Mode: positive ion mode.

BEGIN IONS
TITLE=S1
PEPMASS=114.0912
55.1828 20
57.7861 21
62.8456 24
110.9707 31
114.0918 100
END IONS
Best ion formula, uncertain: C6H12NO+. A better scan would help confirm this. The spectrum may be mixed. Observed at 27.3 min. Energy setting: 53.

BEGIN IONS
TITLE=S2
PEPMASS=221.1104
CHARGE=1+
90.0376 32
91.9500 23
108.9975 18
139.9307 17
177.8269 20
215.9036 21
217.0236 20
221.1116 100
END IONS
[M+H]+ of C12H16N2S; best candidate, uncertain: Xylazine, Cc1cccc(C)c1NC1=NCCCS1. Observed at 27.2 min. Energy setting: 53.

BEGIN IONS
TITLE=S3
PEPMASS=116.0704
66.0884 5
66.9281 6
70.0655 100 C4H8N+ (CH2O2 lost)
71.0131 31 C3H3O2+ (C2H7N lost)
88.0396 24 C3H6NO2+ (C2H4 lost)
93.0938 6
116.0712 18 precursor
END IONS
[M+H]+ of C5H9NO2; best candidate, uncertain: Proline, O=C(O)C1CCCN1. Likely class: Carboxylic acids and derivatives. Observed at 27.3 min. Energy setting: 53.
Chance of each structure for C5H9NO2 [M+H]+: 0.59 Proline, O=C(O)C1CCCN1 | 0.41 none of these

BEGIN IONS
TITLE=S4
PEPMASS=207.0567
79.8853 18
116.0623 22 C9H8+•
125.0154 100 C7H6Cl+ (C5H6O lost)
128.0615 21
129.9291 18
178.8252 22
END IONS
Composition C12H12ClO+; not identified further. A better scan would help confirm this. Observed at 27.3 min. Energy setting: 53.
Chance of each structure for C12H13ClO2 [M+H-H2O]+: 0.14 2-(2-chlorophenyl)-2-hydroxycyclohexan-1-one, O=C1CCCCC1(O)c1ccccc1Cl | 0.86 none of these

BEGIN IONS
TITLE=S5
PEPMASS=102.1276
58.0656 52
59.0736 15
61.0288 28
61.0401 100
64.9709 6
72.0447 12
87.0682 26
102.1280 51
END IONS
Likely formula C6H15N ([M+H]+, ion C6H16N+). Some main peaks are unassigned, so the spectrum may be mixed. The spectrum may be mixed. Observed at 27.3 min. Energy setting: 53.

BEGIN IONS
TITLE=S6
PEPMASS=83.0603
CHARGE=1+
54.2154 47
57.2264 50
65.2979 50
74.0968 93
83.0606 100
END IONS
Composition C4H7N2+; not identified further. A better scan would help confirm this. Some main peaks are unassigned, so the spectrum may be mixed. Observed at 27.3 min. Energy setting: 53.

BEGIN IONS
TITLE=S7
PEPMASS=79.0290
50.4869 9
52.0187 100 C3H2N+ (HCN lost)
55.4630 9
55.7414 10
59.8349 10
64.4725 9
68.5460 11
68.7437 10
END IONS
Likely formula C4H2N2 ([M+H]+, ion C4H3N2+). A better scan would help confirm this. Observed at 27.3 min. Energy setting: 53.

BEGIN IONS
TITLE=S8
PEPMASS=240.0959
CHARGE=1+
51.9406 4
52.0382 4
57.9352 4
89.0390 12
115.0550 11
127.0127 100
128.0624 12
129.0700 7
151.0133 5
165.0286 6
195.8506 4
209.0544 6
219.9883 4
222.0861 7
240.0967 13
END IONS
Composition C13H17ClNO+; not identified further. The selected precursor is its M+2 isotope peak. Observed at 27.3 min. Energy setting: 53.

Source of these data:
Sample origin: Rattus norvegicus
MS platform: Thermo Q Exactive Orbitrap
This injection: health: control (group housed); material: serum; treatment: vehicle (saline); time: 3 weeks treatment; chromatography: HILIC; SeQuant ZIC-HILIC (150 x 2.1mm,5um); group: Control
Study: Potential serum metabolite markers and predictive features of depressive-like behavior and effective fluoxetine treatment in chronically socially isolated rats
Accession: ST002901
